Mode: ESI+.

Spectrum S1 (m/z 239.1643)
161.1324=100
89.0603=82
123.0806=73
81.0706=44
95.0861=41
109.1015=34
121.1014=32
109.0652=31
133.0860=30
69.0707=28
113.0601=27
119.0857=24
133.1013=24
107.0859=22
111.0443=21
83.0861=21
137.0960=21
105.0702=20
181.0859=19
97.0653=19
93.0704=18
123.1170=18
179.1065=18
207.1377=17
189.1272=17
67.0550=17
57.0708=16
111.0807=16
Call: Likely formula C14H22O3 ([M+H]+, ion C14H23O3+). Confidence 0.96. It comes off at 688 s.
Peak formulas, by exact mass: 181.0859 C10H13O3+ (C4H10 lost); 137.0960 C9H13O+; 123.1170 C9H15+; 119.0857 C9H11+; 113.0601 C6H9O2+; 111.0807 C7H11O+; 111.0443 C6H7O2+; 109.1015 C8H13+; 109.0652 C7H9O+; 107.0859 C8H11+; 105.0702 C8H9+; 97.0653 C6H9O+; 95.0861 C7H11+; 93.0704 C7H9+; 83.0861 C6H11+; 81.0706 C6H9+; 69.0707 C5H9+; 67.0550 C5H7+; 57.0708 C4H9+

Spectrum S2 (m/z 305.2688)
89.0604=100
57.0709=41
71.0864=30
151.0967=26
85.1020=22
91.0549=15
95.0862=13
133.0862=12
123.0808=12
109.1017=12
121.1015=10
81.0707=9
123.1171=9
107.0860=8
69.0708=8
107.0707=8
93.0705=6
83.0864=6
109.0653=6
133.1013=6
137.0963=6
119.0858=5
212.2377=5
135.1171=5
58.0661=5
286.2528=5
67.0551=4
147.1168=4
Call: [M+H]+ of C17H36O4; a weak lead is 2-[2-(2-undecoxyethoxy)ethoxy]ethanol, CCCCCCCCCCCOCCOCCOCCO or something close to it. Class: Organooxygen compounds. Confidence 0.60. It comes off at 687 s.
Candidates for C17H36O4 [M+H]+, with the chance of each: 2-[2-(2-undecoxyethoxy)ethoxy]ethanol, CCCCCCCCCCCOCCOCCOCCO 0.60; other 0.40
Peak formulas, by exact mass: 151.0967 C6H15O4+; 147.1168 C11H15+; 137.0963 C9H13O+; 135.1171 C10H15+; 123.1171 C9H15+; 119.0858 C9H11+; 109.1017 C8H13+; 109.0653 C7H9O+; 107.0860 C8H11+; 107.0707 C4H11O3+; 95.0862 C7H11+; 93.0705 C7H9+; 91.0549 C7H7+; 85.1020 C6H13+; 83.0864 C6H11+; 81.0707 C6H9+; 71.0864 C5H11+; 69.0708 C5H9+; 67.0551 C5H7+; 57.0709 C4H9+

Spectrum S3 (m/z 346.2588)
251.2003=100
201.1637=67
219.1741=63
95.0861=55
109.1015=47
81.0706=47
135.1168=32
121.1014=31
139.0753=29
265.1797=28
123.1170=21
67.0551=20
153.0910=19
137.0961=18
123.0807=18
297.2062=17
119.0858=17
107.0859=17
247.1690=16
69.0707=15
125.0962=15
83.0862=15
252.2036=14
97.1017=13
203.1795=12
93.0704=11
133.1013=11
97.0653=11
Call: Likely formula C18H32O5 ([M+NH4]+, ion C18H36NO5+). Confidence 0.97. It comes off at 688 s.
Peak formulas, by exact mass: 297.2062 C17H29O4+ (CH7NO lost); 265.1797 C16H25O3+ (C2H11NO2 lost); 203.1795 C15H23+; 153.0910 C9H13O2+; 139.0753 C8H11O2+; 137.0961 C9H13O+; 135.1168 C10H15+; 125.0962 C8H13O+; 123.1170 C9H15+; 119.0858 C9H11+; 109.1015 C8H13+; 107.0859 C8H11+; 97.1017 C7H13+; 97.0653 C6H9O+; 95.0861 C7H11+; 93.0704 C7H9+; 83.0862 C6H11+; 81.0706 C6H9+; 69.0707 C5H9+; 67.0551 C5H7+

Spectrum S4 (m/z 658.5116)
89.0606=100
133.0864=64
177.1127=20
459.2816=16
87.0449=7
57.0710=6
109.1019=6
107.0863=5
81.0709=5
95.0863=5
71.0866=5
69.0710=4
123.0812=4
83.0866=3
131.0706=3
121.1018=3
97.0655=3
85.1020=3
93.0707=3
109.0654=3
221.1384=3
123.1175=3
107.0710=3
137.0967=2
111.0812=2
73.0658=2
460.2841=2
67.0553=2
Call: Likely formula C33H68O11 ([M+NH4]+, ion C33H72NO11+). Class: Organooxygen compounds. Confidence 0.75. It comes off at 682 s.
Candidates for C33H68O11 [M+NH4]+, with the chance of each: C13-Alcohol-10-ethoxylate, CCCCCCCCCCCCCOCCOCCOCCOCCOCCOCCOCCOCCOCCOCCO 0.22; CCCCCCCCCCCC(C)OCCOCCOCCOCCOCCOCCOCCOCCOCCOCCO 0.20; CC(C)CCCCCCCCCCOCCOCCOCCOCCOCCOCCOCCOCCOCCOCCO 0.05; other 0.53
Peak formulas, by exact mass: 459.2816 C20H43O11+; 177.1127 C8H17O4+; 109.1019 C8H13+; 107.0863 C8H11+; 95.0863 C7H11+; 89.0606 C4H9O2+; 87.0449 C4H7O2+; 81.0709 C6H9+; 71.0866 C5H11+; 69.0710 C5H9+; 57.0710 C4H9+

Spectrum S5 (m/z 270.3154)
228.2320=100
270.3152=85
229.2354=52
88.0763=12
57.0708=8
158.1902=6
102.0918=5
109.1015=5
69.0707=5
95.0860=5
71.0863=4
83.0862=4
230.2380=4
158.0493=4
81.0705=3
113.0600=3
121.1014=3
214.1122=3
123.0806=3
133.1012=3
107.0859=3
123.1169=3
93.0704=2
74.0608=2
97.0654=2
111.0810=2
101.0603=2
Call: Best ion formula, uncertain: C18H40N+. A better scan would help confirm this. Some main peaks are unassigned, so the spectrum may be mixed. It comes off at 688 s.

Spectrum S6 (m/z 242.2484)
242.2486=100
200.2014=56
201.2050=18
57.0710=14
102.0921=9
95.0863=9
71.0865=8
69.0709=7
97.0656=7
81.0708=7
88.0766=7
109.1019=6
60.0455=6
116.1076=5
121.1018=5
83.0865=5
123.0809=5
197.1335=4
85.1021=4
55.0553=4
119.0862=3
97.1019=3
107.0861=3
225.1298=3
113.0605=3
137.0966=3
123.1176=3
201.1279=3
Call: Likely formula C15H31NO ([M+H]+, ion C15H32NO+). A better scan would help confirm this. Confidence 0.73. It comes off at 680 s.
Peak formulas, by exact mass: 242.2486 precursor; 200.2014 C12H26NO+ (C3H6 lost); 123.1176 C9H15+; 116.1076 C6H14NO+; 109.1019 C8H13+; 107.0861 C8H11+; 102.0921 C5H12NO+; 97.1019 C7H13+; 97.0656 C6H9O+; 95.0863 C7H11+; 88.0766 C4H10NO+; 85.1021 C6H13+; 83.0865 C6H11+; 81.0708 C6H9+; 71.0865 C5H11+; 69.0709 C5H9+; 60.0455 C2H6NO+; 57.0710 C4H9+; 55.0553 C4H7+

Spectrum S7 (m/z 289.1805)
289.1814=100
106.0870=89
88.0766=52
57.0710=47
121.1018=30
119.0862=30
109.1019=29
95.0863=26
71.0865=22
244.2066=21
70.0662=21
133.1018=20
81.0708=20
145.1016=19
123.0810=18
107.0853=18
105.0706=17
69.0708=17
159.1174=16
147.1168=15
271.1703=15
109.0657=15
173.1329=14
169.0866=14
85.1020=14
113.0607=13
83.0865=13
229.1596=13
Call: Precursor loses H2O to 271.1703, C2H4O2 to 229.1596. Low-mass fragments fit 173.1329 C13H17+, 159.1174 C12H15+, 145.1016 C11H13+, 119.0862 C9H11+, 113.0607 C6H9O2+, 109.1019 C8H13+, 109.0657 C7H9O+, 107.0853 C8H11+, 105.0706 C8H9+, 95.0863 C7H11+, 88.0766 C4H10NO+, 85.1020 C6H13+, 83.0865 C6H11+, 81.0708 C6H9+, 71.0865 C5H11+, 70.0662 C4H8N+, 69.0708 C5H9+, 57.0710 C4H9+. Possible markers: 70.0662 (proline immonium). It comes off at 678 s.

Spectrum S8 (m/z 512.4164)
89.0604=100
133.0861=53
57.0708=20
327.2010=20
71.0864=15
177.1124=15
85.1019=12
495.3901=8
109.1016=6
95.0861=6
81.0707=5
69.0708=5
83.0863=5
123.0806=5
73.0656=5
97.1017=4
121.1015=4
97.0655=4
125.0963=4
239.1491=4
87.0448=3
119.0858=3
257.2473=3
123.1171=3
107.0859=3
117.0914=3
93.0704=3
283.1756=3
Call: [M+NH4]+ of C26H54O8; a weak lead is Dodecylheptaglycol, CCCCCCCCCCCCOCCOCCOCCOCCOCCOCCOCCO or something close to it. Class: Organooxygen compounds. Confidence 0.62. It comes off at 687 s.
Candidates for C26H54O8 [M+NH4]+, with the chance of each: Dodecylheptaglycol, CCCCCCCCCCCCOCCOCCOCCOCCOCCOCCOCCO 0.62; other 0.38
Peak formulas, by exact mass: 495.3901 C26H55O8+ (NH3 lost); 177.1124 C8H17O4+; 109.1016 C8H13+; 97.1017 C7H13+; 95.0861 C7H11+; 89.0604 C4H9O2+; 85.1019 C6H13+; 83.0863 C6H11+; 81.0707 C6H9+; 73.0656 C4H9O+; 71.0864 C5H11+; 69.0708 C5H9+; 57.0708 C4H9+

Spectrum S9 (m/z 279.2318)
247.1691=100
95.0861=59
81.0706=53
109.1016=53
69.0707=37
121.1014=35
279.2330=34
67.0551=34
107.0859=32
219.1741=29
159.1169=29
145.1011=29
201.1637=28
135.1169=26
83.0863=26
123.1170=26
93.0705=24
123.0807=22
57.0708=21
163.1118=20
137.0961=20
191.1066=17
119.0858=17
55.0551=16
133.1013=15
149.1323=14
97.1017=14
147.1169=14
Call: The ion is C18H31O2+. Confidence 1.00. It comes off at 690 s.
Peak formulas, by exact mass: 279.2330 precursor; 163.1118 C11H15O+; 147.1169 C11H15+; 145.1011 C11H13+; 137.0961 C9H13O+; 135.1169 C10H15+; 123.1170 C9H15+; 119.0858 C9H11+; 109.1016 C8H13+; 107.0859 C8H11+; 97.1017 C7H13+; 95.0861 C7H11+; 93.0705 C7H9+; 83.0863 C6H11+; 81.0706 C6H9+; 69.0707 C5H9+; 67.0551 C5H7+; 57.0708 C4H9+; 55.0551 C4H7+

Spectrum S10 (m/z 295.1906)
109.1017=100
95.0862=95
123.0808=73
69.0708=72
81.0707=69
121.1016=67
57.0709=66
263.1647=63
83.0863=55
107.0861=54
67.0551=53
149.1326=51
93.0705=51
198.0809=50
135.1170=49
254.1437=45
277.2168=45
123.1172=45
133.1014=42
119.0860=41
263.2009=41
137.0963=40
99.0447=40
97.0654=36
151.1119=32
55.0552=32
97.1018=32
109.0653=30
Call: Likely formula C17H26O4 ([M+H]+, ion C17H27O4+). Confidence 0.87. It comes off at 686 s.
Peak formulas, by exact mass: 263.1647 C16H23O3+ (CH4O lost); 151.1119 C10H15O+; 149.1326 C11H17+; 137.0963 C9H13O+; 135.1170 C10H15+; 123.1172 C9H15+; 119.0860 C9H11+; 109.1017 C8H13+; 109.0653 C7H9O+; 107.0861 C8H11+; 99.0447 C5H7O2+; 97.1018 C7H13+; 97.0654 C6H9O+; 95.0862 C7H11+; 93.0705 C7H9+; 83.0863 C6H11+; 81.0707 C6H9+; 69.0708 C5H9+; 67.0551 C5H7+; 57.0709 C4H9+; 55.0552 C4H7+

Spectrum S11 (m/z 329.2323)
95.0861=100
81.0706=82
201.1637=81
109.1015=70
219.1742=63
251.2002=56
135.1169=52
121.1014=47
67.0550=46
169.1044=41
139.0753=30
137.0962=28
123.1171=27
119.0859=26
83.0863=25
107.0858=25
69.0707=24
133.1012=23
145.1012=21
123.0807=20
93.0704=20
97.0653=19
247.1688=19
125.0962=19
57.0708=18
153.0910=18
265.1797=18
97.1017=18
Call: Likely formula C18H32O5 ([M+H]+, ion C18H33O5+). Confidence 0.89. It comes off at 690 s.
Peak formulas, by exact mass: 153.0910 C9H13O2+; 145.1012 C11H13+; 139.0753 C8H11O2+; 137.0962 C9H13O+; 135.1169 C10H15+; 125.0962 C8H13O+; 123.1171 C9H15+; 119.0859 C9H11+; 109.1015 C8H13+; 107.0858 C8H11+; 97.1017 C7H13+; 97.0653 C6H9O+; 95.0861 C7H11+; 93.0704 C7H9+; 83.0863 C6H11+; 81.0706 C6H9+; 69.0707 C5H9+; 67.0550 C5H7+; 57.0708 C4H9+

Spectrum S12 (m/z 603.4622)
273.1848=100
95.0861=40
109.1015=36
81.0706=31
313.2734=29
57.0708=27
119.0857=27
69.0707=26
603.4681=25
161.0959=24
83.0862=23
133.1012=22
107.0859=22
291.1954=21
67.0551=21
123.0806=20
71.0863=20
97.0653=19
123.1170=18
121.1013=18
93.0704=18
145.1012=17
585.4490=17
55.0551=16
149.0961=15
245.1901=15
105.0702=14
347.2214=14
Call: The ion is C37H63O6+. Confidence 0.98. It comes off at 689 s.
Peak formulas, by exact mass: 603.4681 precursor; 291.1954 C18H27O3+; 245.1901 C17H25O+; 149.0961 C10H13O+; 145.1012 C11H13+; 123.1170 C9H15+; 119.0857 C9H11+; 109.1015 C8H13+; 107.0859 C8H11+; 105.0702 C8H9+; 97.0653 C6H9O+; 95.0861 C7H11+; 93.0704 C7H9+; 83.0862 C6H11+; 81.0706 C6H9+; 71.0863 C5H11+; 69.0707 C5H9+; 67.0551 C5H7+; 57.0708 C4H9+; 55.0551 C4H7+

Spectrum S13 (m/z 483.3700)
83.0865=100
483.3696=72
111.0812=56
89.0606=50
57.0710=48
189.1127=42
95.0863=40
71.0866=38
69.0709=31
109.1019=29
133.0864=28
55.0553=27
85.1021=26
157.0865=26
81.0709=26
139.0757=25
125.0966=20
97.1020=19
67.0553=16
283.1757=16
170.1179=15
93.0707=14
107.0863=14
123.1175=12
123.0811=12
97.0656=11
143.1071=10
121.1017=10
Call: Best ion formula, uncertain: C28H51O6+. It comes off at 682 s.
Peak formulas, by exact mass: 483.3696 precursor; 189.1127 C9H17O4+; 157.0865 C8H13O3+; 143.1071 C8H15O2+; 139.0757 C8H11O2+; 125.0966 C8H13O+; 123.1175 C9H15+; 111.0812 C7H11O+; 109.1019 C8H13+; 107.0863 C8H11+; 97.1020 C7H13+; 97.0656 C6H9O+; 95.0863 C7H11+; 93.0707 C7H9+; 85.1021 C6H13+; 83.0865 C6H11+; 81.0709 C6H9+; 71.0866 C5H11+; 69.0709 C5H9+; 67.0553 C5H7+; 57.0710 C4H9+; 55.0553 C4H7+

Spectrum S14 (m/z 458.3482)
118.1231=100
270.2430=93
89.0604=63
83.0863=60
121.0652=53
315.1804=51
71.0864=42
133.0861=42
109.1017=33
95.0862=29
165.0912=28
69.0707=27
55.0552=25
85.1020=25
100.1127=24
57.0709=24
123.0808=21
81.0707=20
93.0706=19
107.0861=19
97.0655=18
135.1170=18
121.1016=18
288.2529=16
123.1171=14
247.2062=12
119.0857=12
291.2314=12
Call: Best ion formula, uncertain: C25H48NO6+. Confidence 0.76. It comes off at 687 s.
Peak formulas, by exact mass: 315.1804 C16H27O6+; 270.2430 C16H32NO2+; 247.2062 C17H27O+; 165.0912 C10H13O2+; 135.1170 C10H15+; 123.1171 C9H15+; 121.0652 C8H9O+; 119.0857 C9H11+; 109.1017 C8H13+; 107.0861 C8H11+; 97.0655 C6H9O+; 95.0862 C7H11+; 93.0706 C7H9+; 85.1020 C6H13+; 83.0863 C6H11+; 81.0707 C6H9+; 71.0864 C5H11+; 69.0707 C5H9+; 57.0709 C4H9+; 55.0552 C4H7+

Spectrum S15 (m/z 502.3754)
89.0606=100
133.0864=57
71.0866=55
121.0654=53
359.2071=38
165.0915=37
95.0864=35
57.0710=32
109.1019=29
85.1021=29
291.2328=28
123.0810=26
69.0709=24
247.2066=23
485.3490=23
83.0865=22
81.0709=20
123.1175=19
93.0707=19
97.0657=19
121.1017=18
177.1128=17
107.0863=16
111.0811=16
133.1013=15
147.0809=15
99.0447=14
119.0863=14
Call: [M+NH4]+ of C27H48O7; a weak lead is CCCCCCCCCc1ccc(OCCOCCOCCOCCOCCOCCO)cc1 or something close to it. A better scan would help confirm this. Confidence 0.50. It comes off at 681 s.
Candidates for C27H48O7 [M+NH4]+, with the chance of each: CCCCCCCCCc1ccc(OCCOCCOCCOCCOCCOCCO)cc1 0.15; CCCCCCC(C)(C)c1ccc(OCCOCCOCCOCCOCCOCCO)cc1 0.05; CCCCCCCCCc1ccccc1OCCOCCOCCOCCOCCOCCO 0.03; other 0.77
Peak formulas, by exact mass: 485.3490 C27H49O7+ (NH3 lost); 359.2071 C18H31O7+; 247.2066 C17H27O+; 165.0915 C10H13O2+; 147.0809 C10H11O+; 123.1175 C9H15+; 121.0654 C8H9O+; 119.0863 C9H11+; 111.0811 C7H11O+; 109.1019 C8H13+; 107.0863 C8H11+; 99.0447 C5H7O2+; 97.0657 C6H9O+; 95.0864 C7H11+; 93.0707 C7H9+; 85.1021 C6H13+; 83.0865 C6H11+; 81.0709 C6H9+; 71.0866 C5H11+; 69.0709 C5H9+; 57.0710 C4H9+

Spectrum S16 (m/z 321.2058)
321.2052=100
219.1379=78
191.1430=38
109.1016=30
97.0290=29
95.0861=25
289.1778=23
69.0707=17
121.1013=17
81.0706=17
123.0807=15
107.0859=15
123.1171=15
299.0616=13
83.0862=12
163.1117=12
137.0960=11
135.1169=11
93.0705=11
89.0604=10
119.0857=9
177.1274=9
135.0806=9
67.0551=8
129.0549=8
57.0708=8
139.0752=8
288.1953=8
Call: Low-mass fragments fit 135.1169 C10H15+, 123.1171 C9H15+, 119.0857 C9H11+, 109.1016 C8H13+, 107.0859 C8H11+, 95.0861 C7H11+, 93.0705 C7H9+, 89.0604 C4H9O2+, 83.0862 C6H11+, 81.0706 C6H9+, 69.0707 C5H9+, 67.0551 C5H7+, 57.0708 C4H9+. Formula candidates: C17H30NaO4+, score 0.09. It comes off at 689 s.

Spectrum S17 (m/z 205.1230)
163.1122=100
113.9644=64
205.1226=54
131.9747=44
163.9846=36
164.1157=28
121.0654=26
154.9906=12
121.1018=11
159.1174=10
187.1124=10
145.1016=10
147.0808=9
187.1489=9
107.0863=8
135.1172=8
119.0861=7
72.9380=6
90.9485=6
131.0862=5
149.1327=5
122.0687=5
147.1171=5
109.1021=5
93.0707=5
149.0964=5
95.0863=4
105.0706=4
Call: The ion is C13H17O2+. It comes off at 675 s.

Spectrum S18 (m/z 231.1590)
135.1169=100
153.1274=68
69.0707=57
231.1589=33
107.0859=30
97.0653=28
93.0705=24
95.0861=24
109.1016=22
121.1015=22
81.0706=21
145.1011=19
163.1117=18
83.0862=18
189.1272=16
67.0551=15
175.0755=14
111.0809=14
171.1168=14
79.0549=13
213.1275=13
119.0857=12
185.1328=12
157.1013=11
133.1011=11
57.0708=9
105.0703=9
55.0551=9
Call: [M+H]+ of C12H22O4; a weak lead is 11-methoxy-11-oxoundecanoic acid, COC(=O)CCCCCCCCCC(=O)O or something close to it. Confidence 0.51. It comes off at 688 s.
Candidates for C12H22O4 [M+H]+, with the chance of each: 11-methoxy-11-oxoundecanoic acid, COC(=O)CCCCCCCCCC(=O)O 0.11; Dodecanedioic acid, O=C(O)CCCCCCCCCCC(=O)O 0.11; other 0.78
Peak formulas, by exact mass: 231.1589 precursor; 153.1274 C10H17O+ (C2H6O3 lost); 145.1011 C11H13+ (CH10O4 lost); 135.1169 C10H15+ (C2H8O4 lost); 119.0857 C9H11+; 111.0809 C7H11O+; 109.1016 C8H13+; 107.0859 C8H11+; 105.0703 C8H9+; 97.0653 C6H9O+; 95.0861 C7H11+; 93.0705 C7H9+; 83.0862 C6H11+; 81.0706 C6H9+; 79.0549 C6H7+; 69.0707 C5H9+; 67.0551 C5H7+; 57.0708 C4H9+; 55.0551 C4H7+

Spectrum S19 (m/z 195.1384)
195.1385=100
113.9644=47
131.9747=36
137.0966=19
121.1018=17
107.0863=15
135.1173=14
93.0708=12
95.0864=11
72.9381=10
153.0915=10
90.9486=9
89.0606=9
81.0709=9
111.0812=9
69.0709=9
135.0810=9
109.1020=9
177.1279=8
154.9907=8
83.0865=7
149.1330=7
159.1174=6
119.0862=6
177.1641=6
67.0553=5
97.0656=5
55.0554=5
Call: Likely formula C12H18O2 ([M+H]+, ion C12H19O2+). Confidence 0.93. It comes off at 670 s.
Peak formulas, by exact mass: 195.1385 precursor; 177.1279 C12H17O+ (H2O lost); 159.1174 C12H15+ (2 H2O lost); 153.0915 C9H13O2+ (C3H6 lost); 149.1330 C11H17+ (CH2O2 lost); 137.0966 C9H13O+ (C3H6O lost); 135.1173 C10H15+ (C2H4O2 lost); 119.0862 C9H11+ (C3H8O2 lost); 111.0812 C7H11O+ (C5H8O lost); 109.1020 C8H13+ (C4H6O2 lost); 107.0863 C8H11+ (C4H8O2 lost); 97.0656 C6H9O+ (C6H10O lost); 95.0864 C7H11+; 93.0708 C7H9+; 83.0865 C6H11+; 81.0709 C6H9+; 69.0709 C5H9+; 67.0553 C5H7+; 55.0554 C4H7+

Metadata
Listed for the study as a whole: Synechococcus, environmental samples
Instrument: Q Exactive
Sample: method: Pos mode, MS2
Project: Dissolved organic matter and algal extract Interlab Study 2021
